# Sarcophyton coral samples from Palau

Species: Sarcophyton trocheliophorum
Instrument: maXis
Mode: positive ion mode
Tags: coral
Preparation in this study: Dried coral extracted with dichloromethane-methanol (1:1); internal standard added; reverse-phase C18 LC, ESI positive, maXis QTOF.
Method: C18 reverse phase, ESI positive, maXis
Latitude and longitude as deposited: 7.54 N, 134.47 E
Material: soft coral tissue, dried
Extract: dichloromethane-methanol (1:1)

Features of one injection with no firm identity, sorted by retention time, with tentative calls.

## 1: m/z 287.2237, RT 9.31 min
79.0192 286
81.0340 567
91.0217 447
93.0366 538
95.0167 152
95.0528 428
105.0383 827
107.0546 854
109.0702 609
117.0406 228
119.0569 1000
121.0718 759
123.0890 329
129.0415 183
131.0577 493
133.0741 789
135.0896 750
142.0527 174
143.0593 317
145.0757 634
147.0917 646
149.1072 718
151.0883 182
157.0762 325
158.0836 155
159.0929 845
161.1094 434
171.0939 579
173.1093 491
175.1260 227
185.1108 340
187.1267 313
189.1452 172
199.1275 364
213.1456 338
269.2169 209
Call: By mass alone: 149.1072 C9H13N2+, 145.0757 C9H9N2+, 81.0340 C5H5O+.

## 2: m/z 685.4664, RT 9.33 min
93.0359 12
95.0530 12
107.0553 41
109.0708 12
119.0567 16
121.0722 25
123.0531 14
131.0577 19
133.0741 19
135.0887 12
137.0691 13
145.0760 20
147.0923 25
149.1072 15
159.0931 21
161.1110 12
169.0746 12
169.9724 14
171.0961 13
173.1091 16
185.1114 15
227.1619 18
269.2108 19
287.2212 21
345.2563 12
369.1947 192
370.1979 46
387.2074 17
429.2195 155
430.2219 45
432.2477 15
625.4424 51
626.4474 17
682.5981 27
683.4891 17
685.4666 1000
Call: Neutral losses: C2H4O2 to 625.4424. By mass alone: 149.1072 C9H13N2+, 145.0760 C9H9N2+.

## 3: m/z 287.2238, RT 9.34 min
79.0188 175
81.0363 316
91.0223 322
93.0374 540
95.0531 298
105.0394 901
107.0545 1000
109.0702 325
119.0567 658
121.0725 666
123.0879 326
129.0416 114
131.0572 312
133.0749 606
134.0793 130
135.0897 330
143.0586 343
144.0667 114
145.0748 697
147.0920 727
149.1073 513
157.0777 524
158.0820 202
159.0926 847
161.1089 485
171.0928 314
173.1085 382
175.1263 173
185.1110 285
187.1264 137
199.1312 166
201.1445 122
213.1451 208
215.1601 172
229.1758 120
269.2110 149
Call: By mass alone: 149.1073 C9H13N2+.

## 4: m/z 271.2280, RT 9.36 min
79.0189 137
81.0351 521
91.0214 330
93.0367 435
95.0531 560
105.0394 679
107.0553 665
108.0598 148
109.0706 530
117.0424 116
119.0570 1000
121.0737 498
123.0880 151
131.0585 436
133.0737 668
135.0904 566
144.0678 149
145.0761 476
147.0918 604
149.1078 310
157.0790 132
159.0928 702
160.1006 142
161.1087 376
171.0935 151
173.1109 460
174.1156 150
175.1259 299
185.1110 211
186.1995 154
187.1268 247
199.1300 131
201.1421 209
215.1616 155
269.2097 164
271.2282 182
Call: No confident match or formula.

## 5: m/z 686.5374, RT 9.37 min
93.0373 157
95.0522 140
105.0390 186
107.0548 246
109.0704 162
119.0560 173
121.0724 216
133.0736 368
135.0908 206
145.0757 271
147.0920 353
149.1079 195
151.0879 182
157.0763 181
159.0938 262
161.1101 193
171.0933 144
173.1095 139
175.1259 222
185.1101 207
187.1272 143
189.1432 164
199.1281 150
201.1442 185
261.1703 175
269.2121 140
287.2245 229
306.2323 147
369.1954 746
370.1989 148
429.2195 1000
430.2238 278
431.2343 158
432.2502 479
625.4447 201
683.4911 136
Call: By mass alone: 149.1079 C9H13N2+, 145.0757 C9H9N2+.

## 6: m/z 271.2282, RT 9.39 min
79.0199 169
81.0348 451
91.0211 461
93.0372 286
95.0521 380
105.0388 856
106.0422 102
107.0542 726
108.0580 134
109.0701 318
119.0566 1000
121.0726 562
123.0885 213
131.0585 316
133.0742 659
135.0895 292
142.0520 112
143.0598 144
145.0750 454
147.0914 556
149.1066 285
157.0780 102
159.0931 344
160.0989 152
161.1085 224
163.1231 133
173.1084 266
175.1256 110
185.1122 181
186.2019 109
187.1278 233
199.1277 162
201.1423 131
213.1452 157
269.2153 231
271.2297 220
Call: Unassigned.

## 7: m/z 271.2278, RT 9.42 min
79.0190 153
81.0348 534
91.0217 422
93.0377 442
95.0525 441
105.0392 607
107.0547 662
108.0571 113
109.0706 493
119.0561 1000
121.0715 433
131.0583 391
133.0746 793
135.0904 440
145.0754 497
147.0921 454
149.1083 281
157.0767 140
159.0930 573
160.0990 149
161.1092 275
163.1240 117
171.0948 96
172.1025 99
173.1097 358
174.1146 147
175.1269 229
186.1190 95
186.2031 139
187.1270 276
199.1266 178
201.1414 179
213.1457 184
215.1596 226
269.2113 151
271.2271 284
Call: Unassigned.

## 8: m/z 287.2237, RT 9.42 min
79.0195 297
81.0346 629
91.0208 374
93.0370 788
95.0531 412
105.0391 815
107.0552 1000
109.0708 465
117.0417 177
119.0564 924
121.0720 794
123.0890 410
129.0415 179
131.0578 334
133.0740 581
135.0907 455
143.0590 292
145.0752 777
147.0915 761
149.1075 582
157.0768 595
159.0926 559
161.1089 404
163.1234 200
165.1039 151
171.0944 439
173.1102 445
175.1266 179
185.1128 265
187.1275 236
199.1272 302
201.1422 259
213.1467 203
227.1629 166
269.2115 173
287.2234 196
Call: Neutral losses: H2O to 269.2115. By mass alone: 163.1234 C10H15N2+, 149.1075 C9H13N2+.
